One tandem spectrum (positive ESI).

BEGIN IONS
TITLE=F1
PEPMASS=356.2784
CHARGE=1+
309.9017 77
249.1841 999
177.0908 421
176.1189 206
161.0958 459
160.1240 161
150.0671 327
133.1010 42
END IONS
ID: Ion formula probably C20H38NO4+. This scan alone may not settle the call. RT = 418 s.
Peak assignments: m/z 133.1010 C10H13+ | m/z 150.0671 C9H10O2+• | m/z 160.1240 C12H16+• | m/z 161.0958 C11H13O+ | m/z 176.1189 C12H16O+• | m/z 177.0908 C11H13O2+

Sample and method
Source: Homo sapiens
Mass spectrometer: Q Exactive
Sample metadata: extract: methanol-water (1:1); material: tooth powder; method: C18 reverse phase, ESI positive, Q Exactive; clinical group: no disease reported
Project: phase2 1000 teeth
Keywords: Teeth, Stains
